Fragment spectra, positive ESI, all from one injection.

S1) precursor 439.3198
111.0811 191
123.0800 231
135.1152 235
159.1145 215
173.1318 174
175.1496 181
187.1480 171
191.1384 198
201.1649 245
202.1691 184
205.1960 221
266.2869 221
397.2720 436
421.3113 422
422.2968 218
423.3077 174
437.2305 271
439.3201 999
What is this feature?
Tentative composition C29H43O3+. RT = 7.6 min

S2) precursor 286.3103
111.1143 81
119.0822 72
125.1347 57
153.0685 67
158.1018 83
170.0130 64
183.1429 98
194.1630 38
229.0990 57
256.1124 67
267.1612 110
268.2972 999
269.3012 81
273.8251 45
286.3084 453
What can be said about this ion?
Tentative composition C18H40NO+. This scan alone may not settle the call. RT = 7.6 min

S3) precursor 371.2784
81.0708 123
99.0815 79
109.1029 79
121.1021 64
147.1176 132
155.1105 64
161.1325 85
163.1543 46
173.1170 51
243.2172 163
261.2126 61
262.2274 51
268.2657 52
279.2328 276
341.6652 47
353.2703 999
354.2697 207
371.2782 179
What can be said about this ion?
Tentative composition C21H39O5+. RT = 7.5 min

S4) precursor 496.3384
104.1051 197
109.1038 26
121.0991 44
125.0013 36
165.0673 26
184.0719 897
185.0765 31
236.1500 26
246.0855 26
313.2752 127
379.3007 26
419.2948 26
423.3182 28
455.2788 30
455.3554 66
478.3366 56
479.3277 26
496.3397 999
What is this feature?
Composition C24H51NO7P+; not identified further. This scan alone may not settle the call. Estimated probability 0.98. RT = 7.6 min.
Assigned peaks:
496.3397: C24H51NO7P+ precursor
313.2752: C22H35N+•
184.0719: C5H15NO4P+

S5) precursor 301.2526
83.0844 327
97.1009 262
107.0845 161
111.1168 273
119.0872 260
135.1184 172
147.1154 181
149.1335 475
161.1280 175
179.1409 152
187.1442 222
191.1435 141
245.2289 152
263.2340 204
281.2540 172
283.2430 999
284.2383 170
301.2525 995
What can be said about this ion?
Tentative composition C21H33O+. This scan alone may not settle the call. RT = 7.7 min

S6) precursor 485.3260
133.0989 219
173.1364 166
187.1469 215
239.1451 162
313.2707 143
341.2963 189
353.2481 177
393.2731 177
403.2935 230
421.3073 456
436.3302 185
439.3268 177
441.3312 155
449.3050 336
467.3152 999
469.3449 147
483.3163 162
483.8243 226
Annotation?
Composition C30H45O5+; not identified further. RT = 7.5 min

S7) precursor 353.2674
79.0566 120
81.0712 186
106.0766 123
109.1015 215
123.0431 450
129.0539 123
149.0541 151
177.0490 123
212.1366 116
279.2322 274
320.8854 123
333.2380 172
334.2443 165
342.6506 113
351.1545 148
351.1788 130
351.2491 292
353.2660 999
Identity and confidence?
Composition C21H37O4+; not identified further. This scan alone may not settle the call. RT = 7.5 min

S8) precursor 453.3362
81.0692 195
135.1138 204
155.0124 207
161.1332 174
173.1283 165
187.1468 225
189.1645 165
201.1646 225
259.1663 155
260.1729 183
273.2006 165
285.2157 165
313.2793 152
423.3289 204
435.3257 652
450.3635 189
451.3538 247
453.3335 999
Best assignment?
Tentative composition C30H45O3+. RT = 7.7 min

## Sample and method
Species: Mus musculus
Mass spectrometer: maXis
Project: CalTech murine model autism study
Tags: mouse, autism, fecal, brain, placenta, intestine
